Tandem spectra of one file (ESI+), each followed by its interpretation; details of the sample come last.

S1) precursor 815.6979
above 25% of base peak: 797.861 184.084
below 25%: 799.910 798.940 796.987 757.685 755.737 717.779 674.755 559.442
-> A weak lead: SM 42:1;O2, C47H95N2O6P, [M+H]+. Estimated probability 0.70. tR 1496 s.
Assigned peaks: m/z 184.084 C8H12N2O3+•

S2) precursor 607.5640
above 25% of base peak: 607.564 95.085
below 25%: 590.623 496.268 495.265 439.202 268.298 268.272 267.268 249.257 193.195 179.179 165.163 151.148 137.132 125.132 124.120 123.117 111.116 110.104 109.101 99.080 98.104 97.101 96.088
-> Composition C39H75O4+; not identified further. Class: Glycerolipids. Estimated probability 1.00. tR 1504 s.
Assigned peaks: m/z 95.085 C7H11+; m/z 97.101 C7H13+; m/z 109.101 C8H13+; m/z 111.116 C8H15+; m/z 123.117 C9H15+; m/z 125.132 C9H17+; m/z 137.132 C10H17+; m/z 151.148 C11H19+; m/z 165.163 C12H21+; m/z 179.179 C13H23+; m/z 249.257 C18H33+; m/z 267.268 C18H35O+; m/z 607.564 precursor

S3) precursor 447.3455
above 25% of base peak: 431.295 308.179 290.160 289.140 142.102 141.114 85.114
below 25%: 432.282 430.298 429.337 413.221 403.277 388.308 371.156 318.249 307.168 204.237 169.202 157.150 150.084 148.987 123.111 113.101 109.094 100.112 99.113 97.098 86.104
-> Tentative composition C28H47O4+. A better scan would help confirm this. Much of the strong signal is not assigned to this ion. tR 1515 s.

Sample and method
Mass spectrometer: LTQ Velos ETD
Method: LC-MS/MS lipidomics, positive mode
Run type: pooled QC
Study: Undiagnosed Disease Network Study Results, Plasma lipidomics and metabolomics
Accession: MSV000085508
